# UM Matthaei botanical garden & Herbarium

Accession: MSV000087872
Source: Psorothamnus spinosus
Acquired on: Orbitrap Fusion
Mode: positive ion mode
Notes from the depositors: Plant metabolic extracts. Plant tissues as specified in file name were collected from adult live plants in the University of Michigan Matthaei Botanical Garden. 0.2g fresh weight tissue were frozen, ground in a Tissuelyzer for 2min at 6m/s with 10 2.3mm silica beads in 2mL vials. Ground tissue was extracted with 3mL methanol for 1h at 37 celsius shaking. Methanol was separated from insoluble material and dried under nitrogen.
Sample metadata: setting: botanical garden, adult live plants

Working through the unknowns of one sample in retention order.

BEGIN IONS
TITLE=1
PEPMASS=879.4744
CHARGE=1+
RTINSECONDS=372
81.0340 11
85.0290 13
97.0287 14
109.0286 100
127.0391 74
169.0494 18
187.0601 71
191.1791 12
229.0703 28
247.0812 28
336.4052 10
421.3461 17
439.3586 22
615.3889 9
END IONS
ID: Best ion formula, uncertain: C46H71O16+. (p = 0.81).
Fragment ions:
81.0340 C5H5O+
85.0290 C4H5O2+
97.0287 C5H5O2+
109.0286 C6H5O2+
127.0391 C6H7O3+
169.0494 C8H9O4+
187.0601 C8H11O5+
191.1791 C14H23+
229.0703 C10H13O6+
247.0812 C10H15O7+
421.3461 C30H45O+
439.3586 C30H47O2+
615.3889 C36H55O8+

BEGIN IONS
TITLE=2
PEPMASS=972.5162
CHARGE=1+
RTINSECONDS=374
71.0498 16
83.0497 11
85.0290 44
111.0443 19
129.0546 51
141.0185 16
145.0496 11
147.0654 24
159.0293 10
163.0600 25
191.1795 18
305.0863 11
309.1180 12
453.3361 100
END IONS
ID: [M+NH4]+ of C48H74O19; a weak lead is CC1OC(OC2C(OC3C(OC4CCC5(C)C(CCC6(C)C5CC=C5C7CC(C)(C(=O)O)CC(=O)C7(C)CCC56C)C4(C)C)OC(C(=O)O)C(O)C3O)OC(CO)C(O)C2O)C(O)C(O)C1O or something close to it. This ion alone may not settle the call. (p = 0.50).
Fragment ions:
71.0498 C4H7O+
83.0497 C5H7O+
85.0290 C4H5O2+
111.0443 C6H7O2+
129.0546 C6H9O3+
141.0185 C6H5O4+
145.0496 C6H9O4+
147.0654 C6H11O4+
159.0293 C6H7O5+
163.0600 C6H11O5+
191.1795 C14H23+
305.0863 C12H17O9+
309.1180 C12H21O9+
453.3361 C30H45O3+

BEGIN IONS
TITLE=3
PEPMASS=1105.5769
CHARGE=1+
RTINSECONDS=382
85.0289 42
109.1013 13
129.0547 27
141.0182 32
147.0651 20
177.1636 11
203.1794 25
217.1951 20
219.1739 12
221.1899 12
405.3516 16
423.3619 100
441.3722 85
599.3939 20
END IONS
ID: C54H89O23+; most likely C54H88O23 as [M+H]+. No structure assigned. Class: Prenol lipids. (p = 0.97).
Possible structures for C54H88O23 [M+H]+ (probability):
Primulic acid, CC1OC(OC2C(OC3CCC4(C)C(CCC5(C)C4CC=C4C6CC(C)(C)CCC6(CO)C(O)CC45C)C3(C)C)OC(C(=O)O)C(OC3OC(COC4OC(CO)C(O)C(O)C4O)C(O)C(O)C3O)C2O)C(O)C(O)C1O (0.26)
CC1OC(OC2C(OC3OC(CO)C(O)C(O)C3OC3OC(CO)C(O)C(O)C3O)OC(C(=O)OC3CCC4(C)C(CCC5(C)C4CC=C4C6CC(C)(C)CCC6(CO)C(O)CC45C)C3(C)C)C(O)C2O)C(O)C(O)C1O (0.06)
not listed (0.68)
Fragment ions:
85.0289 C4H5O2+
109.1013 C8H13+
129.0547 C6H9O3+
141.0182 C6H5O4+
147.0651 C6H11O4+
177.1636 C13H21+
203.1794 C15H23+
217.1951 C16H25+
219.1739 C15H23O+
221.1899 C15H25O+
405.3516 C30H45+
423.3619 C30H47O+
441.3722 C30H49O2+

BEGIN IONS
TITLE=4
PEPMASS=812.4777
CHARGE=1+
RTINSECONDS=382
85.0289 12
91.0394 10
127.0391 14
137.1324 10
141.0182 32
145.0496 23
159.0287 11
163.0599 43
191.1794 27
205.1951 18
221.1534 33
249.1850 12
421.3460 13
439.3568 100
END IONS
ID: [M+NH4]+ of C42H66O14; a weak lead is CC1(C)CCC2(C(=O)O)CCC3(C)C(=CCC4C5(C)CCC(OC6OC(CO)C(O)C(O)C6OC6OC(C(=O)O)C(O)C(O)C6O)C(C)(C)C5CCC43C)C2C1 or something close to it. Class: Prenol lipids. (p = 0.52).
Fragment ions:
85.0289 C4H5O2+
91.0394 C3H7O3+
127.0391 C6H7O3+
137.1324 C10H17+
141.0182 C6H5O4+
145.0496 C6H9O4+
159.0287 C6H7O5+
163.0599 C6H11O5+
191.1794 C14H23+
205.1951 C15H25+
221.1534 C14H21O2+
249.1850 C16H25O2+
421.3460 C30H45O+
439.3568 C30H47O2+

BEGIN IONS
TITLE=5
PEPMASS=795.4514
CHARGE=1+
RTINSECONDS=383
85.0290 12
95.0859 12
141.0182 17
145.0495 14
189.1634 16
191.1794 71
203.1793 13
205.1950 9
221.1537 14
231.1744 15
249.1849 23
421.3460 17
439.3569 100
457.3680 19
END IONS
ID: [M+H]+ of C42H66O14; a weak lead is CC1(C)CCC2(C(=O)O)CCC3(C)C(=CCC4C5(C)CCC(OC6OC(CO)C(O)C(O)C6OC6OC(C(=O)O)C(O)C(O)C6O)C(C)(C)C5CCC43C)C2C1 or something close to it. (p = 0.51).
Fragment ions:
85.0290 C4H5O2+
95.0859 C7H11+
141.0182 C6H5O4+
145.0495 C6H9O4+
189.1634 C14H21+
191.1794 C14H23+
203.1793 C15H23+
205.1950 C15H25+
221.1537 C14H21O2+
231.1744 C16H23O+
249.1849 C16H25O2+
421.3460 C30H45O+
439.3569 C30H47O2+
457.3680 C30H49O3+

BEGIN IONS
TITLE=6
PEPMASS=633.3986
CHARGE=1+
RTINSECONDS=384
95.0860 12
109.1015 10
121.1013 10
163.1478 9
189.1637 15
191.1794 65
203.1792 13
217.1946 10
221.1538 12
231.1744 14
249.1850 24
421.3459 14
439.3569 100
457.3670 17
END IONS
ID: C36H57O9+; most likely C36H56O9 as [M+H]+. No structure assigned. (p = 0.75).
Fragment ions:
95.0860 C7H11+
109.1015 C8H13+
121.1013 C9H13+
163.1478 C12H19+
189.1637 C14H21+
191.1794 C14H23+
203.1792 C15H23+
217.1946 C16H25+
221.1538 C14H21O2+
231.1744 C16H23O+
249.1850 C16H25O2+
421.3459 C30H45O+
439.3569 C30H47O2+
457.3670 C30H49O3+

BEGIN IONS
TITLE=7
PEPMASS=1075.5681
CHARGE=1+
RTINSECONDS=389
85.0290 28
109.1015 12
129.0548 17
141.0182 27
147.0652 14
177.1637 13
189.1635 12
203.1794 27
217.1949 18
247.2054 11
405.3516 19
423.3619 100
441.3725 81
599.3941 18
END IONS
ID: Likely CC1OC(OC2CC(C)(C)CC3C4=CCC5C6(C)CCC(OC7OC(C(=O)O)C(O)C(O)C7OC7OC(CO)C(O)C(O)C7OC7OCC(O)C(O)C7O)C(C)(CO)C6CCC5(C)C4(C)CCC23C)C(O)C(O)C1O or a close isomer (C53H86O22, [M+H]+). (p = 0.83).
Fragment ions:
85.0290 C4H5O2+
109.1015 C8H13+
129.0548 C6H9O3+
141.0182 C6H5O4+
147.0652 C6H11O4+
177.1637 C13H21+
189.1635 C14H21+
203.1794 C15H23+
217.1949 C16H25+
247.2054 C17H27O+
405.3516 C30H45+
423.3619 C30H47O+
441.3725 C30H49O2+
599.3941 C36H55O7+

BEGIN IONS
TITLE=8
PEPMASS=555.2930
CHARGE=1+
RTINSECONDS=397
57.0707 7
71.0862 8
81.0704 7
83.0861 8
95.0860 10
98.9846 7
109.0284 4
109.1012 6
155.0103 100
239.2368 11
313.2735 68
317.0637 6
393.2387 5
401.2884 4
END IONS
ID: A weak lead: LPI 16:0, C25H49O12P, [M+H-H2O]+. (p = 0.68).
Fragment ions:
57.0707 C4H9+
71.0862 C5H11+
81.0704 C6H9+
83.0861 C6H11+
95.0860 C7H11+
98.9846 H4O4P+
109.0284 C6H5O2+
109.1012 C8H13+
155.0103 C3H8O5P+
239.2368 C16H31O+
313.2735 C19H37O3+
317.0637 C9H18O10P+
393.2387 C19H38O6P+
401.2884 C22H41O6+

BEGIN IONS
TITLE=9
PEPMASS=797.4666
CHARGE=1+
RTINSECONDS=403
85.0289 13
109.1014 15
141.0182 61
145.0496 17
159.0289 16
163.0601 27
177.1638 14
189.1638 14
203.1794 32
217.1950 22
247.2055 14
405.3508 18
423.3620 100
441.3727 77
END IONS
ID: [M+H]+ of C42H68O14; a weak lead is Soyasaponin III, CC1(C)CC(O)C2(C)CCC3(C)C(=CCC4C5(C)CCC(OC6OC(C(=O)O)C(O)C(O)C6OC6OC(CO)C(O)C(O)C6O)C(C)(CO)C5CCC43C)C2C1 or something close to it. (p = 0.52).
Possible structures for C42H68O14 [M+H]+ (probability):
Soyasaponin III, CC1(C)CC(O)C2(C)CCC3(C)C(=CCC4C5(C)CCC(OC6OC(C(=O)O)C(O)C(O)C6OC6OC(CO)C(O)C(O)C6O)C(C)(CO)C5CCC43C)C2C1 (0.29)
not listed (0.71)
Fragment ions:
85.0289 C4H5O2+
109.1014 C8H13+
141.0182 C6H5O4+
145.0496 C6H9O4+
159.0289 C6H7O5+
163.0601 C6H11O5+
177.1638 C13H21+
189.1638 C14H21+
203.1794 C15H23+
217.1950 C16H25+
247.2055 C17H27O+
405.3508 C30H45+
423.3620 C30H47O+
441.3727 C30H49O2+

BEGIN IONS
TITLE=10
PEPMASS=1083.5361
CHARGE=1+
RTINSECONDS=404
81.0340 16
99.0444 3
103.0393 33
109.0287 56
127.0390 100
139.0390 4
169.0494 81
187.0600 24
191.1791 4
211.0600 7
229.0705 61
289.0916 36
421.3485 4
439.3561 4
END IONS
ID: Best ion formula, uncertain: C54H83O22+. This ion alone may not settle the call. (p = 0.87).
Fragment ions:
81.0340 C5H5O+
103.0393 C4H7O3+
109.0287 C6H5O2+
127.0390 C6H7O3+
139.0390 C7H7O3+
169.0494 C8H9O4+
187.0600 C8H11O5+
211.0600 C10H11O5+
229.0705 C10H13O6+
289.0916 C12H17O8+
421.3485 C30H45O+

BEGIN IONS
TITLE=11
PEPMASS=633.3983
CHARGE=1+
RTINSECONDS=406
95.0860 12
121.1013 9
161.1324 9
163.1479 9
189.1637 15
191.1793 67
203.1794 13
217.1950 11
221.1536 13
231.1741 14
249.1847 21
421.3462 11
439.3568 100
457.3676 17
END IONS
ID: C36H57O9+; most likely C36H56O9 as [M+H]+. No structure assigned. (p = 0.75).
Fragment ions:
95.0860 C7H11+
121.1013 C9H13+
161.1324 C12H17+
163.1479 C12H19+
189.1637 C14H21+
191.1793 C14H23+
203.1794 C15H23+
217.1950 C16H25+
221.1536 C14H21O2+
231.1741 C16H23O+
249.1847 C16H25O2+
421.3462 C30H45O+
439.3568 C30H47O2+
457.3676 C30H49O3+

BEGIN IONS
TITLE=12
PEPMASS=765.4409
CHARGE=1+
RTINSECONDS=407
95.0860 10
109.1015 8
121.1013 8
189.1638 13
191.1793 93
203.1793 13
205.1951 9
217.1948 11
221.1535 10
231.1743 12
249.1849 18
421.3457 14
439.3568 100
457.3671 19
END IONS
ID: C41H65O13+; most likely C41H64O13 as [M+H]+. No structure assigned. (p = 0.76).
Fragment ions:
95.0860 C7H11+
109.1015 C8H13+
121.1013 C9H13+
189.1638 C14H21+
191.1793 C14H23+
203.1793 C15H23+
205.1951 C15H25+
217.1948 C16H25+
221.1535 C14H21O2+
231.1743 C16H23O+
249.1849 C16H25O2+
421.3457 C30H45O+
439.3568 C30H47O2+
457.3671 C30H49O3+

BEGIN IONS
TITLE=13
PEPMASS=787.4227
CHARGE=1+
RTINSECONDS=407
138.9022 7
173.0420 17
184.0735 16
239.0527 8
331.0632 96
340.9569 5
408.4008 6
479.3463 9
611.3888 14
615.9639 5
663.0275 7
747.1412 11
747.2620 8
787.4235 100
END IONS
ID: C41H64NaO13+; most likely C41H64O13 as [M+Na]+. No structure assigned. This ion alone may not settle the call. (p = 0.71).
Fragment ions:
173.0420 C5H10NaO5+
184.0735 C9H12O4+•
239.0527 C9H12NaO6+
331.0632 C11H16NaO10+
787.4235 C41H64NaO13+ precursor

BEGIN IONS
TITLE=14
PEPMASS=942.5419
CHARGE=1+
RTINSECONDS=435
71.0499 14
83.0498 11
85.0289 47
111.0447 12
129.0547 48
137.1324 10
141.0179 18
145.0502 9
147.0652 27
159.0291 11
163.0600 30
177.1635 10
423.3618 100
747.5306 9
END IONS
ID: [M+NH4]+ of C48H76O17; a weak lead is CC1OC(OC2C(OC3C(OC4CCC5(C)C(CCC6(C)C5CC=C5C7CC(C)(C)CC(=O)C7(C)CCC56C)C4(C)C)OC(C(=O)O)C(O)C3O)OC(CO)C(O)C2O)C(O)C(O)C1O or something close to it. (p = 0.52).
Possible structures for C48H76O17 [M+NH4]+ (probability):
CC1OC(OC2C(OC3C(OC4CCC5(C)C(CCC6(C)C5CC=C5C7CC(C)(C)CC(=O)C7(C)CCC56C)C4(C)C)OC(C(=O)O)C(O)C3O)OC(CO)C(O)C2O)C(O)C(O)C1O (0.30)
not listed (0.70)
Fragment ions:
71.0499 C4H7O+
83.0498 C5H7O+
85.0289 C4H5O2+
111.0447 C6H7O2+
129.0547 C6H9O3+
137.1324 C10H17+
141.0179 C6H5O4+
145.0502 C6H9O4+
147.0652 C6H11O4+
159.0291 C6H7O5+
163.0600 C6H11O5+
177.1635 C13H21+
423.3618 C30H47O+

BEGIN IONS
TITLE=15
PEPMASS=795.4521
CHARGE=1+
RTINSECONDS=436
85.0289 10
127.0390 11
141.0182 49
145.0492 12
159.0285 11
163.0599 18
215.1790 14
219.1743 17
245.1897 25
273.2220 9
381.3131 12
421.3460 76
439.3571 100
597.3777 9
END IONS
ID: C42H67O14+; most likely C42H66O14 as [M+H]+. No structure assigned. (p = 0.85).
Possible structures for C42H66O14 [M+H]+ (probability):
CC1(C)CC(=O)C2(C)CCC3(C)C(=CCC4C5(C)CCC(OC6OC(C(=O)O)C(O)C(O)C6OC6OC(CO)C(O)C(O)C6O)C(C)(CO)C5CCC43C)C2C1 (0.11)
not listed (0.89)
Fragment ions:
85.0289 C4H5O2+
127.0390 C6H7O3+
141.0182 C6H5O4+
145.0492 C6H9O4+
159.0285 C6H7O5+
163.0599 C6H11O5+
215.1790 C16H23+
219.1743 C15H23O+
245.1897 C17H25O+
273.2220 C19H29O+
421.3460 C30H45O+
439.3571 C30H47O2+
597.3777 C36H53O7+
